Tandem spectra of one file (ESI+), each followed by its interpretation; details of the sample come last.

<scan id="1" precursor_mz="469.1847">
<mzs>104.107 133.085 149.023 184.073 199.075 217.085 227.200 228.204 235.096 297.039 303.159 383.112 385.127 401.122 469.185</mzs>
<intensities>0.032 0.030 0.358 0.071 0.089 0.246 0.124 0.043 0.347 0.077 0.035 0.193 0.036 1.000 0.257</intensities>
<assignment>"" "" "C8H5O3+" "" "C13H11O2+" "C13H13O3+" "" "" "C13H15O4+" "C16H9O6+ (loss of C10H20O2)" "" "C21H19O7+ (loss of C5H10O)" "" "C21H21O8+ (loss of C5H8)" "C26H29O8+ precursor"</assignment>
</scan>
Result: Ion C26H29O8+, likely [M+H]+ of C26H28O8; structure open. (p = 0.70). Retention 821 s.
Structure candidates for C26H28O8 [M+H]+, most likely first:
- 0.27 CC1(C)COC(=O)c2ccc(cc2)C(=O)OCC(C)(C)COC(=O)c2ccc(cc2)C(=O)OC1
- 0.18 CC1(C)COC(=O)c2cccc(c2)C(=O)OCC(C)(C)COC(=O)c2cccc(c2)C(=O)OC1
- 0.11 CC1(C)COC(=O)c2ccccc2C(=O)OCC(C)(C)COC(=O)c2ccccc2C(=O)OC1
- 0.09 O=C1OCCCCCOC(=O)c2ccc(cc2)C(=O)OCCCCCOC(=O)c2ccc1cc2
- 0.35 other

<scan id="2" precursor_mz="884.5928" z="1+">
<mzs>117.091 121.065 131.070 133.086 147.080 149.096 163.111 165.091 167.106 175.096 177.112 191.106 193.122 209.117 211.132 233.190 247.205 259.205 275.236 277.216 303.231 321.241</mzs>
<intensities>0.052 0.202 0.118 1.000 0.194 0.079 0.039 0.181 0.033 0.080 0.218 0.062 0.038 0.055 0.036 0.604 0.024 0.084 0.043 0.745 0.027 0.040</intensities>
<assignment>"C6H13O2+" "C8H9O+" "C6H11O3+" "C6H13O3+" "C10H11O+" "C10H13O+" "" "C10H13O2+" "" "C8H15O4+" "C8H17O4+" "C12H15O2+" "" "C12H17O3+" "" "C16H25O+" "" "C18H27O+" "C19H31O+" "C18H29O2+" "" "C20H33O3+"</assignment>
</scan>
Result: Ion C44H86NO16+, likely [M+NH4]+ of C44H82O16; structure open. (p = 0.72). Retention 732 s.
Structure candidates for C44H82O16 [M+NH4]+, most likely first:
- 0.31 CC(C)(C)CC(C)(C)c1ccc(OCCOCCOCCOCCOCCOCCOCCOCCOCCOCCOCCOCCOCCOCCOCCO)cc1
- 0.12 CCCCCCCCc1ccc(OCCOCCOCCOCCOCCOCCOCCOCCOCCOCCOCCOCCOCCOCCOCCO)cc1
- 0.57 other

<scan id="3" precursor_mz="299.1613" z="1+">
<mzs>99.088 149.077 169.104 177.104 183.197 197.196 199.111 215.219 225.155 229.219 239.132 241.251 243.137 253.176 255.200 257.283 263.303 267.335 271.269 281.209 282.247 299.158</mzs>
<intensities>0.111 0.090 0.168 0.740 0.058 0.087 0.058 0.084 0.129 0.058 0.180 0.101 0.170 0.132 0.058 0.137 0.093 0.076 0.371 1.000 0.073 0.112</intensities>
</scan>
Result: Ion formula C17H24NaO3+; adduct and structure open. This ion alone may not settle the call. Some main peaks are unassigned, so the spectrum may be mixed. Retention 719 s.

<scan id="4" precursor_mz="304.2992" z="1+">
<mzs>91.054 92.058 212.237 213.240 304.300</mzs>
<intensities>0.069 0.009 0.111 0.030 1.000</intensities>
<assignment>"C7H7+" "" "C14H30N+ (loss of C7H8)" "" "C21H38N+ precursor"</assignment>
</scan>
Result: Tentatively Benzododecinium, CCCCCCCCCCCC[N+](C)(C)Cc1ccccc1 or a related isomer (C21H38N, [M]+). Likely class: Benzene and substituted derivatives. (p = 0.62). Retention 842 s.
Structure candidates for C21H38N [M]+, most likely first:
- 0.62 Benzododecinium, CCCCCCCCCCCC[N+](C)(C)Cc1ccccc1
- 0.38 other

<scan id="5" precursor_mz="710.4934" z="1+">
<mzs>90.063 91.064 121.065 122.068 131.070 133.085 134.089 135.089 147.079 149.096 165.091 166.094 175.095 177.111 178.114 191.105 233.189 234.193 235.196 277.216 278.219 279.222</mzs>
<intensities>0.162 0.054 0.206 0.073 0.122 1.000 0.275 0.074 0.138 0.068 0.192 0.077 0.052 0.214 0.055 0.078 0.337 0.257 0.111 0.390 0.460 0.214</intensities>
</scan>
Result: Best ion formula, uncertain: C36H70NO12+. The selected precursor is its M+2 isotope peak. (p = 0.72). Retention 774 s.

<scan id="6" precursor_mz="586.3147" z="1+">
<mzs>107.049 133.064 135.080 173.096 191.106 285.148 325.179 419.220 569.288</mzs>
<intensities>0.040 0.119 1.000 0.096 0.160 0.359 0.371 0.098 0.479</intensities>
<assignment>"" "C9H9O+" "C9H11O+" "C12H13O+" "C12H15O2+" "C18H21O3+" "C21H25O3+" "C27H31O4+ (loss of C9H13NO2)" "C36H41O6+ (loss of NH3)"</assignment>
</scan>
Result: Tentatively CC(C)(c1ccc(O)cc1)c1ccc(OCC(O)COc2ccc(C(C)(C)c3ccc(OCC4CO4)cc3)cc2)cc1 or a related isomer (C36H40O6, [M+NH4]+). Likely class: Benzene and substituted derivatives. (p = 0.50). Retention 804 s.
Structure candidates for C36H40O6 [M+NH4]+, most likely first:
- 0.22 CC(C)(c1ccc(O)cc1)c1ccc(OCC(O)COc2ccc(C(C)(C)c3ccc(OCC4CO4)cc3)cc2)cc1
- 0.22 CC1(C)c2ccc(cc2)OCC(O)COc2ccc(cc2)C(C)(C)c2ccc(cc2)OCC(O)COc2ccc1cc2
- 0.56 other

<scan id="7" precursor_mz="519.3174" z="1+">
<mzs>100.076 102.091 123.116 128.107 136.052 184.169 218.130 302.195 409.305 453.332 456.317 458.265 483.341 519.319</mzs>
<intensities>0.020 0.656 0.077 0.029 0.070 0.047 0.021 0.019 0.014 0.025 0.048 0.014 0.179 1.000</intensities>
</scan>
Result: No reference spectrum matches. Formula: undetermined. Neutral losses: HCl to 483.341. Small ions: 123.116 C9H15+, 102.091 C5H12NO+. Retention 792 s.

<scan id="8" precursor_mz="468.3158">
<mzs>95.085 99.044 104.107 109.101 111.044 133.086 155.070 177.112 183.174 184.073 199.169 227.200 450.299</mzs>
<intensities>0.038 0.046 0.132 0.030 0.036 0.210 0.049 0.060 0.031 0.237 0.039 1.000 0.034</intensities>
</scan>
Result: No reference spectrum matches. Formula candidates: C22H46NO9+ 0.52. Under C22H46NO9+: assigned ions: 227.200 C14H27O2+, 177.112 C8H17O4+, 155.070 C8H11O3+, 133.086 C6H13O3+, 99.044 C5H7O2+. Retention 822 s.

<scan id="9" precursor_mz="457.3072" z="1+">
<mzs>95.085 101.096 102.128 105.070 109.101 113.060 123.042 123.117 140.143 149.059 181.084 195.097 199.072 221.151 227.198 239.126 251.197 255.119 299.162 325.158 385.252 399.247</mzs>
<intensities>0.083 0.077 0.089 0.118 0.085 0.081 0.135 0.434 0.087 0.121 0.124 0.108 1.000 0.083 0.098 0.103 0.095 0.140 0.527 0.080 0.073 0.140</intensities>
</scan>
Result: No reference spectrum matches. Formula: undetermined. Small ions: 140.143 C9H18N+, 123.117 C9H15+, 113.060 C6H9O2+, 109.101 C8H13+, 105.070 C8H9+, 102.128 C6H16N+, 101.096 C6H13O+, 95.085 C7H11+. Retention 847 s.

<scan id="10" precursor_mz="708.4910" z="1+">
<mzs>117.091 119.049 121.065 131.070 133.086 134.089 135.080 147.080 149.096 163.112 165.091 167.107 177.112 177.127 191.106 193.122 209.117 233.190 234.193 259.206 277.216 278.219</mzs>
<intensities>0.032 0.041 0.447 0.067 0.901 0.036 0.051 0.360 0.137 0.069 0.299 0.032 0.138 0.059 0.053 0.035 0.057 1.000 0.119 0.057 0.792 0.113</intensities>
<assignment>"" "C8H7O+" "C8H9O+" "C6H11O3+" "C6H13O3+" "" "C9H11O+" "C10H11O+" "C10H13O+" "C11H15O+" "C10H13O2+" "" "C8H17O4+" "C12H17O+" "C12H15O2+" "" "C12H17O3+" "C16H25O+" "" "C18H27O+" "C18H29O2+" ""</assignment>
</scan>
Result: Ion C36H70NO12+, likely [M+NH4]+ of C36H66O12; structure open. (p = 0.89). Retention 769 s.
Structure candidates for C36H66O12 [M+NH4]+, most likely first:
- 0.32 Octoxynol-11, CC(C)(C)CC(C)(C)c1ccc(OCCOCCOCCOCCOCCOCCOCCOCCOCCOCCOCCO)cc1
- 0.20 CCCCCCCCc1ccc(OCCOCCOCCOCCOCCOCCOCCOCCOCCOCCOCCO)cc1
- 0.48 other

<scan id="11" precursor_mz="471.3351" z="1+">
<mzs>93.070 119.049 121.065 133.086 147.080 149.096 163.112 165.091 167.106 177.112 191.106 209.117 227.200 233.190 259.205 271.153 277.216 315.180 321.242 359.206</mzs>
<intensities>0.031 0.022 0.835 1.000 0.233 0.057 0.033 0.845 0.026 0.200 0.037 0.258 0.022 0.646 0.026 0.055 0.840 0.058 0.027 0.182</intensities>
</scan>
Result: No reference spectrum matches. Formula: undetermined. Small ions: 149.096 C10H13O+, 133.086 C6H13O3+, 121.065 C8H9O+. Commonly read as 133.086 (polyethylene glycol unit), though other structures fit. Retention 844 s.

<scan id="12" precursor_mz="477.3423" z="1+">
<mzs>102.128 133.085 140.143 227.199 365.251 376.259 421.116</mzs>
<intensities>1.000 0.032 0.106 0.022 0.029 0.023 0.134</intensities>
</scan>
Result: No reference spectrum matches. Formula candidates: C26H45N4O4+ 0.10. Small ions: 140.143 C9H18N+, 102.128 C6H16N+. Retention 782 s.

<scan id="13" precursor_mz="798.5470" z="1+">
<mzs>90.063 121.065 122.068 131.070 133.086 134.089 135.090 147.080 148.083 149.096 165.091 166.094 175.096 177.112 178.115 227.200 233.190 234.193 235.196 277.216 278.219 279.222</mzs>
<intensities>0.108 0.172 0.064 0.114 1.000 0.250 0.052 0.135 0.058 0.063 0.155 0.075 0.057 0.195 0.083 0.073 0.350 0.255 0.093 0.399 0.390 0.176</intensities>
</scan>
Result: Best ion formula, uncertain: C40H78NO14+. The selected precursor is its M+2 isotope peak. (p = 0.70). Retention 759 s.

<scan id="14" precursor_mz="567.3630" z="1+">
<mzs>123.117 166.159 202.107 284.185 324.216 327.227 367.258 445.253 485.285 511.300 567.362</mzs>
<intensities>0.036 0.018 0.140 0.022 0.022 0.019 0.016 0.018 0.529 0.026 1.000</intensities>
<assignment>"C9H15+" "" "C9H16NO4+" "C15H26NO4+" "C18H30NO4+" "" "" "" "C24H41N2O8+ (loss of C6H10)" "C26H43N2O8+ (loss of C4H8)" "C30H51N2O8+ precursor"</assignment>
</scan>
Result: Ion C30H51N2O8+, likely [M+H]+ of C30H50N2O8; structure open. (p = 0.74). Retention 827 s.

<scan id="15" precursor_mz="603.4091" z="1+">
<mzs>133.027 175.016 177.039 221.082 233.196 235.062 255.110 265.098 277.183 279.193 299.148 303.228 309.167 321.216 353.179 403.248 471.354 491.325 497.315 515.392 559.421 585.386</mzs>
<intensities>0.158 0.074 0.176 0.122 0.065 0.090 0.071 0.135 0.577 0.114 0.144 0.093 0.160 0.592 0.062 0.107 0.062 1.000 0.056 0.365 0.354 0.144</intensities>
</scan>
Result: Best ion formula, uncertain: C32H59O10+. A better scan would help confirm this. Retention 805 s.

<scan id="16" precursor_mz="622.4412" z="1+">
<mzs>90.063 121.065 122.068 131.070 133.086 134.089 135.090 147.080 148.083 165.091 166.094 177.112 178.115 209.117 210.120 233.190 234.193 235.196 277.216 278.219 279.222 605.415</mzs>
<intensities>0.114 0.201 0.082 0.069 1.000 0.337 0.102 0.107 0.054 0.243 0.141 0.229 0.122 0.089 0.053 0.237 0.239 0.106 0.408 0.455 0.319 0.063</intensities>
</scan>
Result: Best ion formula, uncertain: C32H62NO10+. The selected precursor is its M+2 isotope peak. (p = 0.51). Retention 794 s.

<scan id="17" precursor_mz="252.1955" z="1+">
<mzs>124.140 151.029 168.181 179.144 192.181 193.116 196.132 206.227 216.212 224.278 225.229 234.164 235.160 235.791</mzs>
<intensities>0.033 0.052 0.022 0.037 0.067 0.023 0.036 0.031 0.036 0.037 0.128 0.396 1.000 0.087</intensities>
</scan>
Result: Best ion formula, uncertain: C15H26NO2+. A better scan would help confirm this. Some main peaks are unassigned, so the spectrum may be mixed. Retention 738 s.

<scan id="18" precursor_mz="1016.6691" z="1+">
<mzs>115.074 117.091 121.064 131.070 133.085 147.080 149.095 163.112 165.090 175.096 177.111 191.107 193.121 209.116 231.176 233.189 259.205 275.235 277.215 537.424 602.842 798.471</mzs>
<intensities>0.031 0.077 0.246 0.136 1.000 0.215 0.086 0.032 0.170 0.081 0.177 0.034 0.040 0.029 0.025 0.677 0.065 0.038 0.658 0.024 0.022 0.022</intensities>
<assignment>"" "C6H13O2+" "C8H9O+" "C6H11O3+" "C6H13O3+" "C10H11O+" "C10H13O+" "" "C10H13O2+" "C8H15O4+" "C8H17O4+" "" "C12H17O2+" "" "" "C16H25O+" "C18H27O+" "" "C18H29O2+" "" "" ""</assignment>
</scan>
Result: Ion C50H98NO19+, likely [M+NH4]+ of C50H94O19; structure open. (p = 0.73). Retention 720 s.
Structure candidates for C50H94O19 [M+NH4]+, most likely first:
- 0.16 CC(C)(C)CC(C)(C)c1ccc(OCCOCCOCCOCCOCCOCCOCCOCCOCCOCCOCCOCCOCCOCCOCCOCCOCCOCCO)cc1
- 0.16 CCCCCCCCc1ccc(OCCOCCOCCOCCOCCOCCOCCOCCOCCOCCOCCOCCOCCOCCOCCOCCOCCOCCO)cc1
- 0.68 other

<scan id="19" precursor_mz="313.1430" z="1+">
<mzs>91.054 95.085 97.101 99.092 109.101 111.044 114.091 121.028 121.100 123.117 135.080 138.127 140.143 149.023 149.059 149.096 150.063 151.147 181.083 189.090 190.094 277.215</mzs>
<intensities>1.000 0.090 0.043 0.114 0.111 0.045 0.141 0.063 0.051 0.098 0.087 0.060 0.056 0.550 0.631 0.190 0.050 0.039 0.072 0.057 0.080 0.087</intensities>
<assignment>"C7H7+" "C7H11+" "C7H13+" "" "C8H13+" "C6H7O2+" "" "C7H5O2+ (loss of C12H16O2)" "C9H13+ (loss of C10H8O4)" "C9H15+ (loss of C10H6O4)" "C9H11O+ (loss of C10H10O3)" "" "" "C8H5O3+ (loss of C11H16O)" "C9H9O2+ (loss of C10H12O2)" "C10H13O+ (loss of C9H8O3)" "" "" "" "C12H13O2+ (loss of C7H8O2)" "" ""</assignment>
</scan>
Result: Tentatively Benzyl butyl phthalate, CCCCOC(=O)c1ccccc1C(=O)OCc1ccccc1 or a related isomer (C19H20O4, [M+H]+). Likely class: Benzene and substituted derivatives. (p = 0.68). Retention 761 s.
Structure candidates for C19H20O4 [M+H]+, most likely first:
- 0.44 Benzyl butyl phthalate, CCCCOC(=O)c1ccccc1C(=O)OCc1ccccc1
- 0.56 other

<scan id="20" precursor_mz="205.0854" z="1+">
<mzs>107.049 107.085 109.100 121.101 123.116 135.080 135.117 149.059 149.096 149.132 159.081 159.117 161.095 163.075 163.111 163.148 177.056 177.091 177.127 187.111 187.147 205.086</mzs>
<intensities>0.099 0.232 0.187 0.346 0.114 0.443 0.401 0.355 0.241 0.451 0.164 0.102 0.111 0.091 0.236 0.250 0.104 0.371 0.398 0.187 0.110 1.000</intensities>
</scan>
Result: Ion formula C12H13O3+; adduct and structure open. Retention 832 s.

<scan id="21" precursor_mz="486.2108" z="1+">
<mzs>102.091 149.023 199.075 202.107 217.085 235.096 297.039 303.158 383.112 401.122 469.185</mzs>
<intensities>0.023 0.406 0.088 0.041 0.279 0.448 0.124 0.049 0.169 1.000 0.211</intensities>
<assignment>"" "C8H5O3+" "C13H11O2+" "C9H16NO4+" "C13H13O3+" "C13H15O4+" "C16H9O6+ (loss of C10H23NO2)" "C18H23O4+ (loss of C8H9NO4)" "C21H19O7+ (loss of C5H13NO)" "C21H21O8+ (loss of C5H11N)" "C26H29O8+ (loss of NH3)"</assignment>
</scan>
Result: Ion C26H32NO8+, likely [M+NH4]+ of C26H28O8; structure open. (p = 0.78). Retention 814 s.
Structure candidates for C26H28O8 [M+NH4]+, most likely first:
- 0.17 CC1(C)COC(=O)c2cccc(c2)C(=O)OCC(C)(C)COC(=O)c2cccc(c2)C(=O)OC1
- 0.16 CC1(C)COC(=O)c2ccc(cc2)C(=O)OCC(C)(C)COC(=O)c2ccc(cc2)C(=O)OC1
- 0.15 O=C1OCCCCCOC(=O)c2ccc(cc2)C(=O)OCCCCCOC(=O)c2ccc1cc2
- 0.04 CC1(C)COC(=O)c2ccccc2C(=O)OCC(C)(C)COC(=O)c2ccccc2C(=O)OC1
- 0.48 other

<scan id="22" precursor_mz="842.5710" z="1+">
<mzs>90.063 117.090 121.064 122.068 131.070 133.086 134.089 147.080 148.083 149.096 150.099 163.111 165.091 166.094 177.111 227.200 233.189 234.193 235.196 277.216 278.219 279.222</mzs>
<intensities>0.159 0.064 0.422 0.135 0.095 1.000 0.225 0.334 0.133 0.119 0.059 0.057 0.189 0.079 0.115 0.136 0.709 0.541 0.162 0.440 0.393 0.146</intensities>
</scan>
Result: Best ion formula, uncertain: C42H82NO15+. The selected precursor is its M+2 isotope peak. (p = 0.72). Retention 753 s.

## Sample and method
Source: Homo sapiens
Acquired on: LTQ Orbitrap Velos
Preparation in this study: MPLEx chloroform/methanol extraction of cells, lipid (organic) phase dried; LC-MS/MS lipidomics in positive mode on a C18 HSS T3 column, LTQ Orbitrap Velos.
Sample metadata: method: lipidomics LC-MS/MS, HSST3 column, positive mode; treatment: mock infection (control); material: primary lung fibroblasts; time: 24 h
Data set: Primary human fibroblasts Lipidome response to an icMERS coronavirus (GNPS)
